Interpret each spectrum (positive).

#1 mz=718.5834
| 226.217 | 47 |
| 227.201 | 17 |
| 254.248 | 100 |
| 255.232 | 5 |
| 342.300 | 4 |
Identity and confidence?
Peaks explained: 254.248 C16H32NO+, 226.217 C14H28NO+. Likely the lipid HexCer 34:0;O3 (C40H79NO9, [M+H]+). Retention 455 s.

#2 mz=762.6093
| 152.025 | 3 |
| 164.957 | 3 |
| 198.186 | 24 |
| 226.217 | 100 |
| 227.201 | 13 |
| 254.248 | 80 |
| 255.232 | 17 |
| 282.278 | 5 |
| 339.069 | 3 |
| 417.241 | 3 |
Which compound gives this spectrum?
Main product ions: 255.232 C16H31O2+, 254.248 C16H32NO+, 226.217 C14H28NO+, 198.186 C12H24NO+. Likely the lipid HexCer 36:0;O4 (C42H83NO10, [M+H]+). Retention 456 s.

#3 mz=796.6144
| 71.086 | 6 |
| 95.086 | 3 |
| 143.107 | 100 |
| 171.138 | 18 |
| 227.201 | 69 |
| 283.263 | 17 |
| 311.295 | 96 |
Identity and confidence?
Ion formula probably C42H86NO12+. Retention 459 s.
Possible structures for C42H82O12 [M+NH4]+ (probability): CCCCCCCCCCCC(=O)OCCOCCOCCOCCOCCOCCOCCOCCOCCOC(=O)CCCCCCCCCCC (0.10) | none of these (0.90)

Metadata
Sample origin: Homo sapiens
Instrument: Q Exactive
Treatment: bacteriophage therapy with antibiotics
Extract: methanol-water (4:1)
Material: saliva swab
Clinical group: Staphylococcus aureus device infection
Method: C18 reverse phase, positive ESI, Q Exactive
Time: day 18
Dataset: Bacteriophage
Tags: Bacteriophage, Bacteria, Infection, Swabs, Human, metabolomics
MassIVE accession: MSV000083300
